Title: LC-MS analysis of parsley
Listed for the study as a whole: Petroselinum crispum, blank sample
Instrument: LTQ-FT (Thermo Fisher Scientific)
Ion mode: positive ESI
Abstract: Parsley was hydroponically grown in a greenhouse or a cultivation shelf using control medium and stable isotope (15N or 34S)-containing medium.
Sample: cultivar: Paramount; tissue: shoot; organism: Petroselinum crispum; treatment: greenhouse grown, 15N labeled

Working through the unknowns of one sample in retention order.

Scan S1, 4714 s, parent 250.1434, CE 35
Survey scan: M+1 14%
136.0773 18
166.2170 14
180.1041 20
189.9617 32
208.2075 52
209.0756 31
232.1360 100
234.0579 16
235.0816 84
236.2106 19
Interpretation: Tentative composition C14H20NO3+. Some main peaks are unassigned, so the spectrum may be mixed.

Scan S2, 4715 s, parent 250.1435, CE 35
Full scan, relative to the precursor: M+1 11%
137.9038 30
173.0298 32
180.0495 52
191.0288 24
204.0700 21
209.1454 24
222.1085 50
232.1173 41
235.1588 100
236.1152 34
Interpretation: Tentative composition C14H20NO3+. This scan alone may not settle the call. Some main peaks are unassigned, so the spectrum may be mixed.

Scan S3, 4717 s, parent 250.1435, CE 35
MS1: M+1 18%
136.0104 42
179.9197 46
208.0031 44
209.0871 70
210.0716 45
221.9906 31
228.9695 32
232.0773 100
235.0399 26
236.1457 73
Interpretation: Tentative composition C14H20NO3+. This scan alone may not settle the call. Some main peaks are unassigned, so the spectrum may be mixed.

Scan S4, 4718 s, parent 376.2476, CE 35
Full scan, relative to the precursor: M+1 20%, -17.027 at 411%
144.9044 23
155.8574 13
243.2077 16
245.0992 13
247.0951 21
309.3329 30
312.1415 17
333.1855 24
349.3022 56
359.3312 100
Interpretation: Tentative composition C22H34NO4+. Some main peaks are unassigned, so the spectrum may be mixed.

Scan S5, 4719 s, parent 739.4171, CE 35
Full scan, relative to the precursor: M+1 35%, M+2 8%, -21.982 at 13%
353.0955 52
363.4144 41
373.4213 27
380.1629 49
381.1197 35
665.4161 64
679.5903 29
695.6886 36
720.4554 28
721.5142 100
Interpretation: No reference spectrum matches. No formula scored well. Losses from the precursor: C2H2O3 to 665.4161.

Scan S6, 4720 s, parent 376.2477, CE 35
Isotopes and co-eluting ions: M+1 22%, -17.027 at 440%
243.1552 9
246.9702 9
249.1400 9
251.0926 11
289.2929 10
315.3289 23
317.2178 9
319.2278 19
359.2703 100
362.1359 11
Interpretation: Tentative composition C22H34NO4+. Some main peaks are unassigned, so the spectrum may be mixed.

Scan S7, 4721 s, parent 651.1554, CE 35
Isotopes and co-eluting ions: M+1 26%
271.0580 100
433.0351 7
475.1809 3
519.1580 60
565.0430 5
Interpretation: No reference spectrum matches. Ranked ion formulas (unconfirmed): C40H25F2N2O3S+, score 0.21.

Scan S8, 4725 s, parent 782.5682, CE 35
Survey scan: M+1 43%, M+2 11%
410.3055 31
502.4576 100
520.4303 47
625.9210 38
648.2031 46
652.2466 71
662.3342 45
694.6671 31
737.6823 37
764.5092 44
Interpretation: Tentatively the lipid PC 36:4 (C44H80NO8P, [M+H]+). Some main peaks are unassigned, so the spectrum may be mixed.

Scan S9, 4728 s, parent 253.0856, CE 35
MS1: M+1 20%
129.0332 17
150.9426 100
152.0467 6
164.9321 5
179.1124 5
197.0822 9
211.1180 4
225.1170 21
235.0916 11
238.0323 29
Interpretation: Tentative composition C16H13O3+. Some main peaks are unassigned, so the spectrum may be mixed.

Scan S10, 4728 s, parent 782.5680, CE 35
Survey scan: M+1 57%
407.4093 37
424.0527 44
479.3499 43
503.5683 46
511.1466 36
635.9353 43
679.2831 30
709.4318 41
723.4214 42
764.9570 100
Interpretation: Tentative composition C44H81NO8P+. Some main peaks are unassigned, so the spectrum may be mixed.

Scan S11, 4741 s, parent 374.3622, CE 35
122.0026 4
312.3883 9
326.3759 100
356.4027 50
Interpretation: Tentative composition C22H48NO3+. This scan alone may not settle the call.

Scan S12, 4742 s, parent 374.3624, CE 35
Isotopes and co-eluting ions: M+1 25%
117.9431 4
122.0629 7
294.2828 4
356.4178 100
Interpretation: Tentative composition C22H48NO3+. This scan alone may not settle the call. Some main peaks are unassigned, so the spectrum may be mixed.

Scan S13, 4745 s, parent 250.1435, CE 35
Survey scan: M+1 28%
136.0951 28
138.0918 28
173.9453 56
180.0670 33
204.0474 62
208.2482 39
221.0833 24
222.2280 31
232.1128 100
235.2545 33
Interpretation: Tentative composition C14H20NO3+. Some main peaks are unassigned, so the spectrum may be mixed.

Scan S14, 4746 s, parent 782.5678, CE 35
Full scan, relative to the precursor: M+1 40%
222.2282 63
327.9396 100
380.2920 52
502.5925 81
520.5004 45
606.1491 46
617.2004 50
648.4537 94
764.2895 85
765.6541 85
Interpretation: Tentative composition C44H81NO8P+. This scan alone may not settle the call. Some main peaks are unassigned, so the spectrum may be mixed.

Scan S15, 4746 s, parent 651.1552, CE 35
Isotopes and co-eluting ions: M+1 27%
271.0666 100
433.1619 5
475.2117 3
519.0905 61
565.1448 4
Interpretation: Tentative composition C29H31O17+.
Possible structures for C29H30O17 [M+H]+ (probability): Malonylapiin, O=C(O)CC(=O)OCC1OC(Oc2cc(O)c3c(=O)cc(-c4ccc(O)cc4)oc3c2)C(OC2OCC(O)(CO)C2O)C(O)C1O (10%); not listed (90%)
